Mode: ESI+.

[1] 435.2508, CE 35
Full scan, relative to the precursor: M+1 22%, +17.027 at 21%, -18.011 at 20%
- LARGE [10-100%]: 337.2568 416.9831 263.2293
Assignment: Ion formula probably C21H40O7P+. This scan alone may not settle the call. Eluted at 34.3 min.

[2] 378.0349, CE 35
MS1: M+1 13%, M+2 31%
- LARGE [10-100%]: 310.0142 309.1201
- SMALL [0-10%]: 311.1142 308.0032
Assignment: Reads as inorganic or metal-containing ion. This scan alone may not settle the call. Eluted at 34.3 min.

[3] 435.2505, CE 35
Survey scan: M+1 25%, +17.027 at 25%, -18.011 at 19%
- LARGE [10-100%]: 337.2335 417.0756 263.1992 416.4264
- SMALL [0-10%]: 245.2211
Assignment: Ion formula probably C21H40O7P+. This scan alone may not settle the call. Eluted at 34.3 min.

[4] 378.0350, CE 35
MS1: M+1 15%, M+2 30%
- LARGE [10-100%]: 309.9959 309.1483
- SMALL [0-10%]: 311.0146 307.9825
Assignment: Reads as inorganic or metal-containing ion. This scan alone may not settle the call. Eluted at 34.3 min.

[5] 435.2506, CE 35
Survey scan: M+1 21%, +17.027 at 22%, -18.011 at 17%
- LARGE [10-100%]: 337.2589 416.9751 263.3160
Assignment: Ion formula probably C21H40O7P+. This scan alone may not settle the call. Eluted at 34.4 min.

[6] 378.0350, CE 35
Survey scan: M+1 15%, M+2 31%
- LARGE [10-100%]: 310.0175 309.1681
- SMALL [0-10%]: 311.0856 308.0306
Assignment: Reads as inorganic or metal-containing ion. This scan alone may not settle the call. Eluted at 34.4 min.

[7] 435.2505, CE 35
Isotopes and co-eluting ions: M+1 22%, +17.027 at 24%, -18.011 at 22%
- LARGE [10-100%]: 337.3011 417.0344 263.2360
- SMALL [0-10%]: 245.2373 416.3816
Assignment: Ion formula probably C21H40O7P+. This scan alone may not settle the call. Much of the strong signal is not assigned to this ion. Eluted at 34.4 min.

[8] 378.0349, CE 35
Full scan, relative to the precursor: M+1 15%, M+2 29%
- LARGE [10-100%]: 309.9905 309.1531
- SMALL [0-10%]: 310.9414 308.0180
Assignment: Reads as inorganic or metal-containing ion. This scan alone may not settle the call. Eluted at 34.4 min.

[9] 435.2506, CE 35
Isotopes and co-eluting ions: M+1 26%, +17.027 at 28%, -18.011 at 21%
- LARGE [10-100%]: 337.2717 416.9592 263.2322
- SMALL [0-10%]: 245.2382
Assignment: Likely the lipid LPA 18:2 (C21H39O7P, [M+H]+). Eluted at 34.4 min.
Annotated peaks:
  337.2717 = C21H37O3+ (H3PO4 lost)

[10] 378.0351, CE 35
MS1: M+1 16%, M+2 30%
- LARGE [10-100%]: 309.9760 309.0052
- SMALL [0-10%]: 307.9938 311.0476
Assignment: Reads as inorganic or metal-containing ion. This scan alone may not settle the call. Eluted at 34.4 min.

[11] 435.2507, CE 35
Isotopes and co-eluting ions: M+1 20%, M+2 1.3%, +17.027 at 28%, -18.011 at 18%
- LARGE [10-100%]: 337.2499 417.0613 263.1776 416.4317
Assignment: A weak lead: LPA 18:2, C21H39O7P, [M+H]+. This scan alone may not settle the call. Eluted at 34.5 min.
Annotated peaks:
  337.2499 = C17H38O4P+ (C4H2O3 lost)
  263.1776 = C13H28O3P+ (C8H12O4 lost)

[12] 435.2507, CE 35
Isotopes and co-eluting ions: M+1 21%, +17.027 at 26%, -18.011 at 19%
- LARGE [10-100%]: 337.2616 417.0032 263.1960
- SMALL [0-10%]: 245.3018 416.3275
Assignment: Ion formula probably C21H40O7P+. This scan alone may not settle the call. Eluted at 34.5 min.

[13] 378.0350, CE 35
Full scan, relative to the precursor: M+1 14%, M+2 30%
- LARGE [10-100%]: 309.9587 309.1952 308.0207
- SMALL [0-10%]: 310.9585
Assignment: Reads as inorganic or metal-containing ion. This scan alone may not settle the call. Eluted at 34.5 min.

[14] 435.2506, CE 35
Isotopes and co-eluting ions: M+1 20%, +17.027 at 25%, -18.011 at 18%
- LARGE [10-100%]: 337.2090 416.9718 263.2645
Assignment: Ion formula probably C21H40O7P+. This scan alone may not settle the call. Much of the strong signal is not assigned to this ion. Eluted at 34.5 min.

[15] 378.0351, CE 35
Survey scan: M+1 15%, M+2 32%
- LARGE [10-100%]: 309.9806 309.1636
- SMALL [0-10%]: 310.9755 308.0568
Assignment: Reads as inorganic or metal-containing ion. Eluted at 34.5 min.

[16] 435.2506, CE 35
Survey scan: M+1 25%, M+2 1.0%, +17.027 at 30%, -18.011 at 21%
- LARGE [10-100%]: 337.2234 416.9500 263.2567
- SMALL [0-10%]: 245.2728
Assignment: Ion formula probably C21H40O7P+. This scan alone may not settle the call. Eluted at 34.6 min.

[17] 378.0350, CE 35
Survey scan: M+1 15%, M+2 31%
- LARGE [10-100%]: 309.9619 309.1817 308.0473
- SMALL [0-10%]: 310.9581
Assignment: Reads as inorganic or metal-containing ion. This scan alone may not settle the call. Eluted at 34.6 min.

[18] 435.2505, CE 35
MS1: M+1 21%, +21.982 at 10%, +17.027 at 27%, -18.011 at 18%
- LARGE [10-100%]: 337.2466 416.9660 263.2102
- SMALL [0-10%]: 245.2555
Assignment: Ion formula probably C21H40O7P+. This scan alone may not settle the call. Much of the strong signal is not assigned to this ion. Eluted at 34.6 min.

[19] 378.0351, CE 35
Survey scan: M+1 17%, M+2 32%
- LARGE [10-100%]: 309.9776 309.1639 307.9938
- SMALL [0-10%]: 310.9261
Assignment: Reads as inorganic or metal-containing ion. Eluted at 34.6 min.

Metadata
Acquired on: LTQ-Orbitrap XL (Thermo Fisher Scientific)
This injection: a blank or control run
Dataset: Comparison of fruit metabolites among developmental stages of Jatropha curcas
